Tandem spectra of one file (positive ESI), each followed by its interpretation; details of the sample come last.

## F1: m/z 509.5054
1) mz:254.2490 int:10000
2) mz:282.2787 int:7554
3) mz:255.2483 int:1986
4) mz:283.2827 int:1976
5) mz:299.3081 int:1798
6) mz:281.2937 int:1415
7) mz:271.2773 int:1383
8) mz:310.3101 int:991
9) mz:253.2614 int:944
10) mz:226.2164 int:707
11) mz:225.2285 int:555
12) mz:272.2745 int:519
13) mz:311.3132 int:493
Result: [M+H]+ of C32H64N2O2; a weak lead is N-[2-(tetradecanoylamino)ethyl]hexadecanamide, CCCCCCCCCCCCCCCC(=O)NCCNC(=O)CCCCCCCCCCCCC or something close to it. This scan alone may not settle the call. Confidence 0.55. RT = 11.2 min.
Annotated peaks: 310.3101 C20H40NO+; 282.2787 C18H36NO+; 254.2490 C16H32NO+; 226.2164 C14H28NO+
Candidates for C32H64N2O2 [M+H]+, with the chance of each: N-[2-(tetradecanoylamino)ethyl]hexadecanamide, CCCCCCCCCCCCCCCC(=O)NCCNC(=O)CCCCCCCCCCCCC 0.55; something else 0.45

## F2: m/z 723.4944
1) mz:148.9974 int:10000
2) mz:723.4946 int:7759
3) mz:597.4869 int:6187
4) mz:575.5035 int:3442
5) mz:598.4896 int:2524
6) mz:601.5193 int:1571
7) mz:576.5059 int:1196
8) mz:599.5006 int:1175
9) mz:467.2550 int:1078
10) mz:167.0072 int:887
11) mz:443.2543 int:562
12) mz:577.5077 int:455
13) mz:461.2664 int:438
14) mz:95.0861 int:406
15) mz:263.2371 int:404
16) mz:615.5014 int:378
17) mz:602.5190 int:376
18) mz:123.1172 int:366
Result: [M+Na]+ of C39H73O8P; a weak lead is CCCCCC=CCC=CCCCCCCCC(=O)OCC(COP(=O)(O)OCC)OC(=O)CCCCCCCCCCCCCCC or something close to it. Class: Glycerophospholipids. Confidence 0.53. RT = 11.2 min.
Annotated peaks: 723.4946 C39H73NaO8P+ (precursor); 601.5193 C37H70NaO4+; 599.5006 C37H68NaO4+; 467.2550 C23H41NaO6P+; 461.2664 C23H42O7P+; 443.2543 C21H41NaO6P+; 263.2371 C18H31O+; 167.0072 C2H9NaO5P+; 148.9974 C2H7NaO4P+; 95.0861 C7H11+
Candidates for C39H73O8P [M+Na]+, with the chance of each: 1-palmitoyl-2-linoleoyl-glycero-3-phosphoethanol, CCCCCC=CCC=CCCCCCCCC(=O)OC(COC(=O)CCCCCCCCCCCCCCC)COP(=O)(O)OCC 0.30; CCCCCC=CCC=CCCCCCCCC(=O)OCC(COP(=O)(O)OCC)OC(=O)CCCCCCCCCCCCCCC 0.20; CCCCCC=CCC=CCCCCCCCC(=O)OC(COC(=O)C(C)CCCCCCCCCCCCC)COP(=O)(O)OCC 0.04; something else 0.46

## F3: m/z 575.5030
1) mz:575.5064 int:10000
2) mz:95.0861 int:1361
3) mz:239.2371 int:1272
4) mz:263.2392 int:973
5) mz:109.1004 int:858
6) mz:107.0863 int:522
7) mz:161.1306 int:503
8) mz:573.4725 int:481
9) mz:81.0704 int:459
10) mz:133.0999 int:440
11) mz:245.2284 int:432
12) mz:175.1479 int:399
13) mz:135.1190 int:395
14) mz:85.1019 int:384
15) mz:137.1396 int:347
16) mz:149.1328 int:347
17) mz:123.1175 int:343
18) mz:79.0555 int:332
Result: Ion formula probably C37H67O4+. RT = 11.2 min.
Annotated peaks: 575.5064 C37H67O4+ (precursor); 239.2371 C16H31O+; 175.1479 C13H19+; 149.1328 C11H17+; 123.1175 C9H15+; 109.1004 C8H13+; 107.0863 C8H11+; 95.0861 C7H11+; 85.1019 C6H13+; 81.0704 C6H9+

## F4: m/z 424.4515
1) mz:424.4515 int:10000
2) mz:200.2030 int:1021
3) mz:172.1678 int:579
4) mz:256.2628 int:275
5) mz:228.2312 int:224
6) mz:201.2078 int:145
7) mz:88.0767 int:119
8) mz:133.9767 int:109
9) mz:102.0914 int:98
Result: The ion is C28H58NO+. This scan alone may not settle the call. RT = 11.5 min

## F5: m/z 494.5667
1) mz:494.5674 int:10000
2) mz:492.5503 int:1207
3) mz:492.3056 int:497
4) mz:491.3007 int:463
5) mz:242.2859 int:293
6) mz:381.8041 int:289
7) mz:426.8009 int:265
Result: Ion formula probably C34H72N+. This scan alone may not settle the call. RT = 11.8 min

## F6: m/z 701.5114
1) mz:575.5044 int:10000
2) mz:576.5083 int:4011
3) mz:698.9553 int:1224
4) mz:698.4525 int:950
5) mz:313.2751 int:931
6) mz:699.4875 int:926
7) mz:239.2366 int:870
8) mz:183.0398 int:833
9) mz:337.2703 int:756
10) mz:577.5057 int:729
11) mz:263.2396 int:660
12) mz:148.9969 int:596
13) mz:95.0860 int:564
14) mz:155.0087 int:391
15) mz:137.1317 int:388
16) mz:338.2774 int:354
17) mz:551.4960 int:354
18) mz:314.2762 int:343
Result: [M+H]+ of C39H73O8P; a weak lead is CCCCCC=CCC=CCCCCCCCC(=O)OCC(COP(=O)(O)OCC)OC(=O)CCCCCCCCCCCCCCC or something close to it. Class: Glycerophospholipids. Another ion of the same compound would help confirm this. Confidence 0.52. RT = 11.8 min.
Annotated peaks: 575.5044 C37H67O4+; 313.2751 C19H37O3+; 239.2366 C16H31O+; 95.0860 C7H11+

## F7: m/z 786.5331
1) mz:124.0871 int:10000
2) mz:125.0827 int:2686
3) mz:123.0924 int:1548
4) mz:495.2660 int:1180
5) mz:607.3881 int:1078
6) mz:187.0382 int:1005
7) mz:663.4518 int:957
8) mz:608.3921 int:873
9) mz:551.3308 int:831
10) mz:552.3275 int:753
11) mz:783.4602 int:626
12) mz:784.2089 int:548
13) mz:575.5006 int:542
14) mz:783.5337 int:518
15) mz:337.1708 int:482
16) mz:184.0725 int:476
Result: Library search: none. No confident formula. Low-mass fragments fit 125.0827 C5H9N4+, 124.0871 C6H10N3+, 123.0924 C7H11N2+. RT = 11.9 min

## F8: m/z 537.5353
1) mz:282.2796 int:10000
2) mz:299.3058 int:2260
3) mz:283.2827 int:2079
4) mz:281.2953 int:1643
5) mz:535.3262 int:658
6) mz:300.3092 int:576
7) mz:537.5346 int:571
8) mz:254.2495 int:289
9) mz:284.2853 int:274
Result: [M+H]+ of C34H68N2O2; a weak lead is N-[2-(hexadecanoylamino)ethyl]hexadecanamide, CCCCCCCCCCCCCCCC(=O)NCCNC(=O)CCCCCCCCCCCCCCC or something close to it. Class: Fatty Acyls. Confidence 0.68. RT = 12.0 min.
Annotated peaks: 537.5346 C34H69N2O2+ (precursor); 299.3058 C18H39N2O+; 282.2796 C18H36NO+; 281.2953 C18H37N2+
Candidates for C34H68N2O2 [M+H]+, with the chance of each: N-[2-(hexadecanoylamino)ethyl]hexadecanamide, CCCCCCCCCCCCCCCC(=O)NCCNC(=O)CCCCCCCCCCCCCCC 0.68; something else 0.32

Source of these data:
Source given for the study: food metagenome
Mass spectrometer: maXis
Study design: Untargeted LC-MS/MS foodomics survey of many different foods (plants, meats, fish, teas, nuts) extracted with ethanol. Each sample is a different food item, so the design is a catalogue of food types rather than an intervention.
Food type: Radish_raw
Extract: ethanol
Method: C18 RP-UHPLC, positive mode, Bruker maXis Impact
Setting: food
Material: radish with peel
Study: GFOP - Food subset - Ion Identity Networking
